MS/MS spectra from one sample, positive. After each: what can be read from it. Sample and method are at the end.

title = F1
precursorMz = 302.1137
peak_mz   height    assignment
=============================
72.0808   7         C4H10N+
119.0606  19        C7H7N2+
138.0551  24        C7H8NO2+
148.0632  9
149.0473  4
149.0711  100       C8H9N2O+
152.0708  16        C8H10NO2+
153.0785  47        C8H11NO2+•
165.0659  25        C8H9N2O2+
190.0499  5         C10H8NO3+
243.0655  4         C14H11O4+
Result: Tentatively Cc1ncc(CO)c(C=NNc2ccc(C(=O)O)cc2)c1O (C15H15N3O4, [M+H]+). (p = 0.52). CE 40.
Ranked candidates for C15H15N3O4 [M+H]+: Cc1ncc(CO)c(C=NNc2ccc(C(=O)O)cc2)c1O, p=52% | Cc1ncc(CO)c(C=NN=Cc2ccc(O)c(O)c2)c1O, p=8% | not listed, p=40%

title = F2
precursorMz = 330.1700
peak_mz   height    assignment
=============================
82.0649   2         C5H8N+
109.1010  1
182.1175  41        C10H16NO2+
183.1209  4
274.0388  1
330.1702  100       C19H24NO4+ precursor
Result: Tentatively Methylecgonine cinnamate, COC(=O)C1C(OC(=O)C=Cc2ccccc2)CC2CCC1N2C (C19H23NO4, [M+H]+). (p = 0.68). CE 20.
Ranked candidates for C19H23NO4 [M+H]+: Methylecgonine cinnamate, COC(=O)C1C(OC(=O)C=Cc2ccccc2)CC2CCC1N2C, p=68% | not listed, p=32%

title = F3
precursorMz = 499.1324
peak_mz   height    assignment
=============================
221.0320  2         C11H6N2NaO2+
265.0222  4
275.0806  1
291.0376  2         C14H8N2NaO4+
309.0489  4         C14H10N2NaO5+
335.0640  2         C16H12N2NaO5+
353.0742  1         C16H14N2NaO6+
379.0902  2         C18H16N2NaO6+
397.1012  3         C18H18N2NaO7+
397.1383  1         C19H22N2NaO6+
441.1269  9         C20H22N2NaO8+
455.1429  3         C21H24N2NaO8+
499.1327  100       C22H24N2NaO10+ precursor
Result: Tentatively BAPTA, O=C(O)CN(CC(=O)O)c1ccccc1OCCOc1ccccc1N(CC(=O)O)CC(=O)O (C22H24N2O10, [M+Na]+). (p = 0.54). CE 25.

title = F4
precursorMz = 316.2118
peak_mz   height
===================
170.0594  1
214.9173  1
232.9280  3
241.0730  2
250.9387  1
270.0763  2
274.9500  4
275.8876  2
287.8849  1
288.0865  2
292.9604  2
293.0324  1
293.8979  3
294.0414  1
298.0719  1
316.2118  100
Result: Best ion formula, uncertain: C16H30NO5+. This scan alone may not settle the call. CE 10.

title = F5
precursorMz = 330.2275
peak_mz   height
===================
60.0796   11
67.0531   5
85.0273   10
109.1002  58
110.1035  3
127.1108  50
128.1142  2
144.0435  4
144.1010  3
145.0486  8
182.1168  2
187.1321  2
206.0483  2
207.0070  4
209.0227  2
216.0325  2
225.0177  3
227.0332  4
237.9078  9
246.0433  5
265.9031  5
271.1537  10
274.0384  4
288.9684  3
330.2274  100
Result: Ion formula C17H32NO5+; adduct and structure open. This scan alone may not settle the call. CE 25.

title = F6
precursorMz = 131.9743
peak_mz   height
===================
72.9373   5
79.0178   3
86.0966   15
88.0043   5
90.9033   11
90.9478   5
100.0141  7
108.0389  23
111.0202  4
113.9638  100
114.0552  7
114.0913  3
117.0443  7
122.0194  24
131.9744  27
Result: Precursor loses H2O to 113.9638. CE 10.

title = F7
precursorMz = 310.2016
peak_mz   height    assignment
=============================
60.0809   16        C3H10N+
72.0445   6         C3H6NO+
75.0773   4
79.0544   9         C6H7+
79.9283   4
85.0288   100       C4H5O2+
93.0701   6         C7H9+
107.0860  30        C8H11+
120.0810  4         C8H10N+
121.1013  15        C9H13+
130.0506  4         C5H8NO3+
139.0136  4
144.1023  8         C7H14NO2+
149.0962  5         C10H13O+
166.0077  4
178.2270  15
199.9023  3
215.0597  4
268.9229  7
269.1065  8
279.0639  4
286.9332  9
287.1172  8
310.2010  8         C17H28NO4+ precursor
Result: Ion C17H28NO4+, likely [M+H]+ of C17H27NO4; structure open. Likely class: Fatty Acyls. (p = 0.87). CE 30.

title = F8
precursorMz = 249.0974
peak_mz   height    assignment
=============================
154.0277  4
157.0499  100       C7H9O4+
167.0355  6
175.0605  8         C7H11O5+
189.0488  15
203.0918  13        C9H15O5+
211.0618  22
226.0670  5
231.1015  4
232.0705  22
249.0971  9         C10H17O7+ precursor
Result: Ion C10H17O7+, likely [M+H]+ of C10H16O7; structure open. (p = 0.88). CE 10.

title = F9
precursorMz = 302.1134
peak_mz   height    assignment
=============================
72.0808   8         C4H10N+
76.0217   4
77.0055   3
84.9597   6
85.0284   4
119.0605  10        C7H7N2+
132.1020  4
137.0475  5
138.0551  8         C7H8NO2+
139.0754  4
143.1180  6
148.0633  9
149.0348  3
149.0473  3
149.0711  75        C8H9N2O+
152.0710  5         C8H10NO2+
153.0786  100       C8H11NO2+•
165.0659  44        C8H9N2O2+
166.0737  8
168.0736  6
178.2249  10
190.0504  6         C10H8NO3+
198.0291  4
232.1170  3
243.0659  6         C14H11O4+
267.0773  3
274.0791  3
302.1139  35        C15H16N3O4+ precursor
Result: Tentatively Cc1ncc(CO)c(C=NNc2ccc(C(=O)O)cc2)c1O (C15H15N3O4, [M+H]+). (p = 0.51). CE 30.
Ranked candidates for C15H15N3O4 [M+H]+: Cc1ncc(CO)c(C=NNc2ccc(C(=O)O)cc2)c1O, p=51% | Cc1ncc(CO)c(C=NN=Cc2ccc(O)c(O)c2)c1O, p=8% | not listed, p=41%

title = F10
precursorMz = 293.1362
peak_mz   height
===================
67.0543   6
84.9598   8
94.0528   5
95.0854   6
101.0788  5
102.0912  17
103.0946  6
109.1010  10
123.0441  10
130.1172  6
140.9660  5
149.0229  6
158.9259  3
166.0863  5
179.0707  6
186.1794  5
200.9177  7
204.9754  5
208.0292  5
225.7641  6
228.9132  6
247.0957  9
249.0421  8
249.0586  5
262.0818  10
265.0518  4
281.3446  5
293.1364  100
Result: Fragments with one fitting formula: 123.0441 C7H7O2+, 109.1010 C8H13+, 102.0912 C5H12NO+, 95.0854 C7H11+, 67.0543 C5H7+. CE 30.

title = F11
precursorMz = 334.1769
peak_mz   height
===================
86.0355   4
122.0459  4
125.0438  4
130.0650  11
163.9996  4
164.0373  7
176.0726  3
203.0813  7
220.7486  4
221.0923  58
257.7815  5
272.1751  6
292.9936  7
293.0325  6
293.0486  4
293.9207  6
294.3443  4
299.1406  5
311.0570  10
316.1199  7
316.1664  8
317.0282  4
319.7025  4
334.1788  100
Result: Precursor loses H2O to 316.1664. Fragments with one fitting formula: 130.0650 C9H8N+. Often a marker: 130.0650 (indole methylene); isomers are possible. Tentative formulas, best first: C17H24N3O4+ (36% of fragment height). CE 10.

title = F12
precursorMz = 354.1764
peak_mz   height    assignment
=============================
97.1016   5         C7H13+
125.0967  7         C8H13O+
143.1070  100       C8H15O2+
161.1176  12        C8H17O3+
178.0868  4         C10H12NO2+
178.1441  5         C8H20NO3+
248.1077  8
313.0173  3
313.9068  5
331.0273  8
331.0615  6
331.9167  20
Result: Ion C14H28NO9+, likely [M+NH4]+ of C14H24O9; structure open. This scan alone may not settle the call. (p = 0.92). CE 10.

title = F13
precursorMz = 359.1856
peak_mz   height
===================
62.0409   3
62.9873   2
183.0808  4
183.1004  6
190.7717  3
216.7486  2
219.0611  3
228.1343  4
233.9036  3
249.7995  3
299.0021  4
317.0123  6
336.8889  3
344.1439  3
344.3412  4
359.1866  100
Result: Best ion formula, uncertain: C21H27O5+. This scan alone may not settle the call. CE 10.

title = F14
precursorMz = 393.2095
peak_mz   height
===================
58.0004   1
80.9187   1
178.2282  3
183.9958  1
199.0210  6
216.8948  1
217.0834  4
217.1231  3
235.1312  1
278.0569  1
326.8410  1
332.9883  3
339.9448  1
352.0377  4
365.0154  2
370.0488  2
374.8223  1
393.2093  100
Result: Ion formula C16H34NaO9+; adduct and structure open. Another ion of the same compound would help confirm this. CE 10.

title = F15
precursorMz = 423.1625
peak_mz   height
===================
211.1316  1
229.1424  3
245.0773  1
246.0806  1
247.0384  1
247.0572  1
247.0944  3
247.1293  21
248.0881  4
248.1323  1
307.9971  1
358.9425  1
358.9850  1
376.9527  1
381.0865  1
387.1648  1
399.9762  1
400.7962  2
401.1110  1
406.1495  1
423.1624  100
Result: Precursor loses C6H8O6 to 247.1293. CE 10.

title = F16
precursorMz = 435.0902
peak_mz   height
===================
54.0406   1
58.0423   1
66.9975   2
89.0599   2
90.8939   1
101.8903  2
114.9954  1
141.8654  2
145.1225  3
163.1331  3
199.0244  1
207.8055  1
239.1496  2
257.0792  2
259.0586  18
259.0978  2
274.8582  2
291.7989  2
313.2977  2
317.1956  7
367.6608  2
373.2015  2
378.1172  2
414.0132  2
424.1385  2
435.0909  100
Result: Ion C18H20NaO11+, likely [M+Na]+ of C18H20O11; structure open. CE 10.

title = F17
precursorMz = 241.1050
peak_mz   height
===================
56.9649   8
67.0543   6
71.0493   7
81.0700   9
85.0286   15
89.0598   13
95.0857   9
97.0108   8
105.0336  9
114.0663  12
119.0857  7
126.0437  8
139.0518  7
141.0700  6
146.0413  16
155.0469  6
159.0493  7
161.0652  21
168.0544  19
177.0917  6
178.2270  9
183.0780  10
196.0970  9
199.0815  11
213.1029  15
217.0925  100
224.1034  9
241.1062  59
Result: Fragments with one fitting formula: 141.0700 C11H9+, 114.0663 C4H8N3O+, 95.0857 C7H11+, 89.0598 C4H9O2+, 85.0286 C4H5O2+, 81.0700 C6H9+, 71.0493 C4H7O+, 67.0543 C5H7+. CE 30.

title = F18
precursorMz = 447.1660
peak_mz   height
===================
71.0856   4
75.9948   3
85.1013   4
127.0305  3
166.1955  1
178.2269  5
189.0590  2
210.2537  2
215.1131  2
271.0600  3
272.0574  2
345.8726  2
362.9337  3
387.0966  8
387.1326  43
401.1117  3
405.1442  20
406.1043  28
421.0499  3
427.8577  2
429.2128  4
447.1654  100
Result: Fragments with one fitting formula: 85.1013 C6H13+, 71.0856 C5H11+. CE 10.

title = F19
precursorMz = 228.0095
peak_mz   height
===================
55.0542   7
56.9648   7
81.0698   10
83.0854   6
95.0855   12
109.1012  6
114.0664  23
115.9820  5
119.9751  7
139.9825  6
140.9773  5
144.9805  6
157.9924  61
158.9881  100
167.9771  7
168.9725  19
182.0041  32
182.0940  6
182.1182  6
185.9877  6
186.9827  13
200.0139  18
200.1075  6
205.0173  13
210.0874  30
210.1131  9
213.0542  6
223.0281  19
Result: Precursor loses CO to 200.0139, CH2O2 to 182.0041. CE 30.

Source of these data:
Source given for the study: Homo sapiens
Data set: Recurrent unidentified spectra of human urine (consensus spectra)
